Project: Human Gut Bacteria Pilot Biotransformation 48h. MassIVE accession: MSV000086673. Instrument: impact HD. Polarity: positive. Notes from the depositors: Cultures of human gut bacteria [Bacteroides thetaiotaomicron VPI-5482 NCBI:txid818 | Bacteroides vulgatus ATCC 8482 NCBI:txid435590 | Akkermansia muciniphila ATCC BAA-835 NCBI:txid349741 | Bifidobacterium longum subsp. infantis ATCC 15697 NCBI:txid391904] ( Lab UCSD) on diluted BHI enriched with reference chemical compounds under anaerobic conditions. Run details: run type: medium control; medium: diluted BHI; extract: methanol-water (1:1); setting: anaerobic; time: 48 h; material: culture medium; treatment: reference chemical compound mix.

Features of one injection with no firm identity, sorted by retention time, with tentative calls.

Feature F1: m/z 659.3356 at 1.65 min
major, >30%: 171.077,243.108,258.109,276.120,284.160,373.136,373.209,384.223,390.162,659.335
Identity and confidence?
Ion C27H47N8O11+, likely [M+H]+ of C27H46N8O11; structure open. Confidence 0.84.
Peak formulas, by exact mass: 171.077 C7H11N2O3+; 284.160 C13H22N3O4+; 373.136 C14H21N4O8+; 390.162 C14H24N5O8+; 659.335 C27H47N8O11+ precursor
Structure candidates for C27H46N8O11 [M+H]+, most likely first: CCC(C)C(N)C(=O)NCC(=O)NC(C(=O)NC(CC(N)=O)C(=O)NC(CCC(N)=O)C(=O)NC(CCC(=O)O)C(=O)O)C(C)C (in silico), p=16%; none of these, p=84%

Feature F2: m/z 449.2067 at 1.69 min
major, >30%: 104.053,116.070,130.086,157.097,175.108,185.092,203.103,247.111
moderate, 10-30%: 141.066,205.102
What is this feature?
[M+H]+ of C18H32N4O7S; a weak lead is CSCCC(NC(=O)C(NC(=O)C(N)C(C)O)C(C)O)C(=O)N1CCCC1C(=O)O or something close to it. Class: Carboxylic acids and derivatives. Confidence 0.59.
Peak formulas, by exact mass: 104.053 C4H10NS+; 116.070 C5H10NO2+; 130.086 C6H12NO2+; 141.066 C6H9N2O2+; 157.097 C7H13N2O2+; 175.108 C7H15N2O3+; 185.092 C8H13N2O3+; 203.103 C8H15N2O4+; 205.102 C16H13+; 247.111 C10H19N2O3S+
Structure candidates for C18H32N4O7S [M+H]+, most likely first: CSCCC(NC(=O)C(NC(=O)C(N)C(C)O)C(C)O)C(=O)N1CCCC1C(=O)O, p=59%; none of these, p=41%

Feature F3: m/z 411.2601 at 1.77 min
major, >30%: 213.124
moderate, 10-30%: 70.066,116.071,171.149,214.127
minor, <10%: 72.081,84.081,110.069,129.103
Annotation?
Likely CC(C)C(N)C(=O)NC(C(=O)N1CCCC1C(=O)N1CCCC1C(=O)O)C(C)C or a close isomer (C20H34N4O5, [M+H]+). Confidence 0.74.
Peak formulas, by exact mass: 70.066 C4H8N+; 72.081 C4H10N+; 84.081 C5H10N+; 116.071 C5H10NO2+; 171.149 C9H19N2O+; 213.124 C10H17N2O3+
Structure candidates for C20H34N4O5 [M+H]+, most likely first: CC(C)C(N)C(=O)NC(C(=O)N1CCCC1C(=O)N1CCCC1C(=O)O)C(C)C, p=74%; none of these, p=26%

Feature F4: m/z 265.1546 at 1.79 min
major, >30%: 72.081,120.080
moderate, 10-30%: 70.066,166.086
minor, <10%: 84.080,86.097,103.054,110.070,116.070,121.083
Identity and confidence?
Ion C14H21N2O3+, likely [M+H]+ of C14H20N2O3; structure open. Confidence 0.96.
Peak formulas, by exact mass: 72.081 C4H10N+; 84.080 C5H10N+; 86.097 C5H12N+; 103.054 C8H7+; 116.070 C5H10NO2+; 120.080 C8H10N+; 166.086 C9H12NO2+
Structure candidates for C14H20N2O3 [M+H]+, most likely first: Valylphenylalanine, CC(C)C(N)C(=O)NC(Cc1ccccc1)C(=O)O, p=10%; none of these, p=90%

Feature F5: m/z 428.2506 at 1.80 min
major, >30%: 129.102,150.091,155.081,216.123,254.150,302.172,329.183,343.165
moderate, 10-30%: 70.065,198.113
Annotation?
Ion C19H34N5O6+, likely [M+H]+ of C19H33N5O6; structure open. Confidence 0.76.
Peak formulas, by exact mass: 70.065 C4H8N+; 150.091 C9H12NO+; 155.081 C7H11N2O2+; 198.113 C10H16NO3+; 216.123 C10H18NO4+; 254.150 C12H20N3O3+
Structure candidates for C19H33N5O6 [M+H]+, most likely first: CC(C)C(N)C(=O)N1CCCC1C(=O)NCC(=O)NC(C(=O)NCC(=O)O)C(C)C, p=40%; CC(C)C(NC(=O)CNC(=O)C(NC(=O)C1CCCN1C(=O)CN)C(C)C)C(=O)O (in silico), p=5%; none of these, p=55%

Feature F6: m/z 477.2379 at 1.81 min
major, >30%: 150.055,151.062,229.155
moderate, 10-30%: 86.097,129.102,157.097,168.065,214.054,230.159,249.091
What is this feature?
Ion C20H37N4O7S+, likely [M+H]+ of C20H36N4O7S; structure open. Confidence 0.84.
Peak formulas, by exact mass: 86.097 C5H12N+; 150.055 C8H8NO2+; 151.062 C8H9NO2+•; 157.097 C7H13N2O2+; 168.065 C8H10NO3+; 229.155 C11H21N2O3+

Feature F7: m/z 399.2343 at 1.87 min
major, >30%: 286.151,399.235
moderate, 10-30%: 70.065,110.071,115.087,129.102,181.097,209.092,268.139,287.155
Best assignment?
Ion C17H31N6O5+, likely [M+H]+ of C17H30N6O5; structure open. Confidence 0.77.
Peak formulas, by exact mass: 70.065 C4H8N+; 110.071 C5H8N3+; 115.087 C5H11N2O+; 181.097 C9H13N2O2+; 209.092 C10H13N2O3+; 286.151 C11H20N5O4+; 399.235 C17H31N6O5+ precursor

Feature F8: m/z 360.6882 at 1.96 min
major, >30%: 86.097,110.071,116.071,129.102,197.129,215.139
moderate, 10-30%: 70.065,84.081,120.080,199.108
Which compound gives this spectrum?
By mass alone: 120.080 C8H10N+, 116.071 C5H10NO2+, 110.071 C5H8N3+, 86.097 C5H12N+, 84.081 C5H10N+, 70.065 C4H8N+. No formula scored well. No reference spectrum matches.

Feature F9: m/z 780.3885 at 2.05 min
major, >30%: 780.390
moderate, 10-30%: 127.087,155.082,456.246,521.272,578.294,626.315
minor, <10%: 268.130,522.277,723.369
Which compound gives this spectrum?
Ion C34H54N9O12+, likely [M+H]+ of C34H53N9O12; structure open. Confidence 0.79.
Peak formulas, by exact mass: 127.087 C6H11N2O+; 155.082 C7H11N2O2+; 723.369 C32H51N8O11+; 780.390 C34H54N9O12+ precursor
Structure candidates for C34H53N9O12 [M+H]+, most likely first: CC(C)C(NC(=O)C1CCCN1C(=O)CNC(=O)C1CC(O)CN1C(=O)C1CCCN1C(=O)CN)C(=O)NCC(=O)N1CCCC1C(=O)NC(CO)C(=O)O (in silico), p=19%; none of these, p=81%

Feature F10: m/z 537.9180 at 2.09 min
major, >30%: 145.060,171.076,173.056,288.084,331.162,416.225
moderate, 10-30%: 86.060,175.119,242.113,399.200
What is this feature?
By mass alone: 173.056 C6H9N2O4+, 171.076 C7H11N2O3+, 145.060 C5H9N2O3+, 86.060 C4H8NO+. No formula scored well. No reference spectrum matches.

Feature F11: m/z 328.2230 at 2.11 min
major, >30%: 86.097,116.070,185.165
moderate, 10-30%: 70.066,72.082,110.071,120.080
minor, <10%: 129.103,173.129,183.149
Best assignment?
[M+H]+ of C16H29N3O4; a weak lead is Leu-Val-Pro, CC(C)CC(N)C(=O)NC(C(=O)N1CCCC1C(=O)O)C(C)C or something close to it. Confidence 0.52.
Peak formulas, by exact mass: 70.066 C4H8N+; 72.082 C4H10N+; 86.097 C5H12N+; 110.071 C5H8N3+; 116.070 C5H10NO2+; 120.080 C8H10N+; 173.129 C8H17N2O2+; 183.149 C10H19N2O+; 185.165 C10H21N2O+
Structure candidates for C16H29N3O4 [M+H]+, most likely first: Ile-Val-Pro, CCC(C)C(N)C(=O)NC(C(=O)N1CCCC1C(=O)O)C(C)C, p=10%; Val-Ile-Pro, CCC(C)C(NC(=O)C(N)C(C)C)C(=O)N1CCCC1C(=O)O, p=8%; Leu-Val-Pro, CC(C)CC(N)C(=O)NC(C(=O)N1CCCC1C(=O)O)C(C)C, p=6%; Val-Leu-Pro, CC(C)CC(NC(=O)C(N)C(C)C)C(=O)N1CCCC1C(=O)O, p=4%; none of these, p=72%

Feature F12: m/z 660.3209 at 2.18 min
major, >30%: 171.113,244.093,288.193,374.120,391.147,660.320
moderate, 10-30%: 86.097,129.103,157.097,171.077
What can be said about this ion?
Ion C27H46N7O12+, likely [M+H]+ of C27H45N7O12; structure open. Confidence 0.79.
Peak formulas, by exact mass: 86.097 C5H12N+; 157.097 C7H13N2O2+; 171.077 C7H11N2O3+; 171.113 C8H15N2O2+; 374.120 C14H20N3O9+; 391.147 C14H23N4O9+; 660.320 C27H46N7O12+ precursor

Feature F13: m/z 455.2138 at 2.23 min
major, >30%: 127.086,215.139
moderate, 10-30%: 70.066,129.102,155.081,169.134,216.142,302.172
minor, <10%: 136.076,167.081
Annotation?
Tentative composition C20H31N4O8+. Confidence 0.55.
Peak formulas, by exact mass: 70.066 C4H8N+; 127.086 C6H11N2O+; 136.076 C8H10NO+; 155.081 C7H11N2O2+; 167.081 C8H11N2O2+; 169.134 C9H17N2O+; 215.139 C10H19N2O3+
Structure candidates for C20H30N4O8 [M+H]+, most likely first: CC(C)C(NC(=O)C1CCCN1C(=O)C(CCC(=O)O)NC(=O)C1CCC(=O)N1)C(=O)O (in silico), p=11%; none of these, p=89%

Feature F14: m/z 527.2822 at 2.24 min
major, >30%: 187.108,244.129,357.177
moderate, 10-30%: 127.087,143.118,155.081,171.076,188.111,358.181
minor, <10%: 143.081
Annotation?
Ion C23H39N6O8+, likely [M+H]+ of C23H38N6O8; structure open. Confidence 0.75.
Peak formulas, by exact mass: 127.087 C6H11N2O+; 143.081 C6H11N2O2+; 143.118 C7H15N2O+; 155.081 C7H11N2O2+; 171.076 C7H11N2O3+; 187.108 C8H15N2O3+; 244.129 C10H18N3O4+; 357.177 C15H25N4O6+

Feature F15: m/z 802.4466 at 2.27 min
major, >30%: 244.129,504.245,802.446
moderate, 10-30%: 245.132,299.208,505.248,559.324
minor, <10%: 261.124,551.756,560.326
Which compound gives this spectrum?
[M+H]+ of C38H59N9O10; a weak lead is CC(NC(=O)C(N)CCCCN)C(=O)NC(C(=O)N1CCCC1C(=O)NC(Cc1ccc(O)cc1)C(=O)N1CCCC1C(=O)NC(CCC(N)=O)C(=O)O)C(C)C or something close to it. Confidence 0.51.
Peak formulas, by exact mass: 261.124 C14H17N2O3+; 299.208 C14H27N4O3+; 504.245 C24H34N5O7+; 802.446 C38H60N9O10+ precursor
Structure candidates for C38H59N9O10 [M+H]+, most likely first: CC(NC(=O)C(N)CCCCN)C(=O)NC(C(=O)N1CCCC1C(=O)NC(Cc1ccc(O)cc1)C(=O)N1CCCC1C(=O)NC(CCC(N)=O)C(=O)O)C(C)C, p=51%; CC(N)C(=O)NC(CCCCN)C(=O)NC(C(=O)N1CCCC1C(=O)NC(Cc1ccc(O)cc1)C(=O)N1CCCC1C(=O)NC(CCC(N)=O)C(=O)O)C(C)C (in silico), p=4%; none of these, p=45%

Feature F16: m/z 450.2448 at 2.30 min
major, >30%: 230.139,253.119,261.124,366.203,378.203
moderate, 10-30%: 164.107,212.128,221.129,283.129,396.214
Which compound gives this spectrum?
Reads as magnesium adduct ion (MgC18H39N4O5Cl+). Confidence 0.74.

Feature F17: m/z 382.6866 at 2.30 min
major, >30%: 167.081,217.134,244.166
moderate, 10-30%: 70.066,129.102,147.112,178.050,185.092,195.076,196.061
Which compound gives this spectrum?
By mass alone: 167.081 C8H11N2O2+, 147.112 C6H15N2O2+, 70.066 C4H8N+. No formula scored well. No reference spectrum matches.

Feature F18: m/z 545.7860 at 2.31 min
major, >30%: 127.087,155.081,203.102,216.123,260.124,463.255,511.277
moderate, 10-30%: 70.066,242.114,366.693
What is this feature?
By mass alone: 155.081 C7H11N2O2+, 127.087 C6H11N2O+, 70.066 C4H8N+. No formula scored well. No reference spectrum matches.

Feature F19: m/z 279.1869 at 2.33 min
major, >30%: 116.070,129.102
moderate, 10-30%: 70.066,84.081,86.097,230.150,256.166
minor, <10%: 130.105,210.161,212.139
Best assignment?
By mass alone: 86.097 C5H12N+, 84.081 C5H10N+, 70.066 C4H8N+. No formula scored well. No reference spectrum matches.

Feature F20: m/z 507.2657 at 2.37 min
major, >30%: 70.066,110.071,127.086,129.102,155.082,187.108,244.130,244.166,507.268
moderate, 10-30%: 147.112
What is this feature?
By mass alone: 155.082 C7H11N2O2+, 147.112 C6H15N2O2+, 127.086 C6H11N2O+, 110.071 C5H8N3+, 70.066 C4H8N+. No formula scored well. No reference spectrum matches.

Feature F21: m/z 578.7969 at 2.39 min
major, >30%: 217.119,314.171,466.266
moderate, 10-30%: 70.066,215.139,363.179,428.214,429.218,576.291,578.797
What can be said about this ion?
No formula scored well. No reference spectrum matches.

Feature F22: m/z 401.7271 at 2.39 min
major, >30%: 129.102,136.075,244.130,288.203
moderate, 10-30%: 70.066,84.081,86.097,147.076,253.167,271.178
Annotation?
By mass alone: 147.076 C5H11N2O3+, 86.097 C5H12N+, 84.081 C5H10N+. No formula scored well. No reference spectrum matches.

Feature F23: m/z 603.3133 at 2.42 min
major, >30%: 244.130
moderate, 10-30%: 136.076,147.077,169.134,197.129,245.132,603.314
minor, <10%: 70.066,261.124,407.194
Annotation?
Likely CC(C)C(N)C(=O)N1CCCC1C(=O)NC(Cc1ccc(O)cc1)C(=O)N1CCCC1C(=O)NC(CCC(N)=O)C(=O)O or a close isomer (C29H42N6O8, [M+H]+). Confidence 0.77.
Peak formulas, by exact mass: 70.066 C4H8N+; 136.076 C8H10NO+; 147.077 C5H11N2O3+; 169.134 C9H17N2O+; 197.129 C10H17N2O2+; 244.130 C10H18N3O4+; 261.124 C14H17N2O3+; 603.314 C29H43N6O8+ precursor
Structure candidates for C29H42N6O8 [M+H]+, most likely first: CC(C)C(N)C(=O)N1CCCC1C(=O)NC(Cc1ccc(O)cc1)C(=O)N1CCCC1C(=O)NC(CCC(N)=O)C(=O)O, p=77%; none of these, p=23%

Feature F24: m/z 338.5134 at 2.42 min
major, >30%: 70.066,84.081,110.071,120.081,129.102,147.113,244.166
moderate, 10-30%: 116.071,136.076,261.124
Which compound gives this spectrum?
By mass alone: 136.076 C8H10NO+, 120.081 C8H10N+, 116.071 C5H10NO2+, 110.071 C5H8N3+, 84.081 C5H10N+. No formula scored well. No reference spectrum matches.

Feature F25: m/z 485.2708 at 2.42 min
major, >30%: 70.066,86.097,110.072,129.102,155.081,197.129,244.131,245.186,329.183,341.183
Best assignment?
By mass alone: 155.081 C7H11N2O2+, 86.097 C5H12N+, 70.066 C4H8N+. No formula scored well. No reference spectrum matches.

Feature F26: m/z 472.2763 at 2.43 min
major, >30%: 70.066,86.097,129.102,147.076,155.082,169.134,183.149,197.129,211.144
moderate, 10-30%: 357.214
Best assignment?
Ion C21H38N5O7+, likely [M+H]+ of C21H37N5O7; structure open. Confidence 0.76.
Peak formulas, by exact mass: 70.066 C4H8N+; 86.097 C5H12N+; 147.076 C5H11N2O3+; 155.082 C7H11N2O2+; 169.134 C9H17N2O+; 183.149 C10H19N2O+; 197.129 C10H17N2O2+; 211.144 C11H19N2O2+

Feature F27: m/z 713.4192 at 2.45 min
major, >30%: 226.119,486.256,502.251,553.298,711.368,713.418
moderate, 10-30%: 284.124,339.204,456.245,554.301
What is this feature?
Tentative composition C32H57N8O10+. This ion alone may not settle the call. Confidence 0.59.
Peak formulas, by exact mass: 226.119 C10H16N3O3+; 456.245 C20H34N5O7+; 486.256 C21H36N5O8+; 502.251 C21H36N5O9+; 713.418 C32H57N8O10+ precursor

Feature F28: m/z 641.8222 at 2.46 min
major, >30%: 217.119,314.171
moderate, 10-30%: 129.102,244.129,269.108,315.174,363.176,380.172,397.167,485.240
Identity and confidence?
No formula scored well. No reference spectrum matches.

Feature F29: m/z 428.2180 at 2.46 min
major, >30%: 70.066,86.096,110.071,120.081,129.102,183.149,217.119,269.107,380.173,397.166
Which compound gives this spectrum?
By mass alone: 120.081 C8H10N+, 110.071 C5H8N3+, 86.096 C5H12N+, 70.066 C4H8N+. No formula scored well. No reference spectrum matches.

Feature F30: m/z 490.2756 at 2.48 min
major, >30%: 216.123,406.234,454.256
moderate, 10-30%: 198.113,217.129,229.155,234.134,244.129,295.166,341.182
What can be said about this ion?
Formula candidates: C22H40N3O9+, score 0.63. If right, neutral C22H39N3O9, [M+H]+. If C22H40N3O9+: peaks explained: 454.256 C22H36N3O7+, 406.234 C21H32N3O5+, 295.166 C15H23N2O4+, 244.129 C10H18N3O4+, 234.134 C10H20NO5+, 229.155 C11H21N2O3+, 216.123 C10H18NO4+, 198.113 C10H16NO3+. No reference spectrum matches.

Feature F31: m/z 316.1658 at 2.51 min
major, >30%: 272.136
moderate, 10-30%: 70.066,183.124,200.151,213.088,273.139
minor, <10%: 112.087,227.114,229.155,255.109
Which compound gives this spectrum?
By mass alone: 112.087 C5H10N3+, 70.066 C4H8N+. No formula scored well. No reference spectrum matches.

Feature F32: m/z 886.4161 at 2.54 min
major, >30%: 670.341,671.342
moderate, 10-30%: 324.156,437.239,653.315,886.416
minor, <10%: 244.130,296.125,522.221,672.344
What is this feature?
Ion C37H60N9O16+, likely [M+H]+ of C37H59N9O16; structure open. Confidence 0.80.

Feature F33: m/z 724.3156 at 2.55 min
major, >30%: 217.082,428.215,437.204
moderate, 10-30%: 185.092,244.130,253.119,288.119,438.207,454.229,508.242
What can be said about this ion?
Ion C31H46N7O13+, likely [M+H]+ of C31H45N7O13; structure open. Class: Polypeptides. Confidence 0.86.
Peak formulas, by exact mass: 185.092 C8H13N2O3+; 217.082 C8H13N2O5+
Structure candidates for C31H45N7O13 [M+H]+, most likely first: CC(NC(=O)C(CCC(=O)O)NC(=O)C(N)CO)C(=O)N1CCCC1C(=O)NC(CO)C(=O)NC(Cc1ccccc1)C(=O)NC(CO)C(=O)O (in silico), p=16%; CC(NC(=O)C(CO)NC(=O)C(N)CCC(=O)O)C(=O)N1CCCC1C(=O)NC(CO)C(=O)NC(Cc1ccccc1)C(=O)NC(CO)C(=O)O (in silico), p=4%; none of these, p=80%

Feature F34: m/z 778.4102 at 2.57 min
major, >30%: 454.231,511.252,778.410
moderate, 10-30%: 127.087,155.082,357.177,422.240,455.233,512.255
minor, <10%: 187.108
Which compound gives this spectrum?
Ion C35H56N9O11+, likely [M+H]+ of C35H55N9O11; structure open. Confidence 0.71.
Peak formulas, by exact mass: 127.087 C6H11N2O+; 155.082 C7H11N2O2+; 187.108 C8H15N2O3+; 778.410 C35H56N9O11+ precursor
Structure candidates for C35H55N9O11 [M+H]+, most likely first: CC(C)CC(NC(=O)C1CCCN1C(=O)CN)C(=O)NCC(=O)N1CCCC1C(=O)N1CC(O)CC1C(=O)NCC(=O)N1CCCC1C(=O)NC(C)C(=O)O (in silico), p=11%; none of these, p=89%
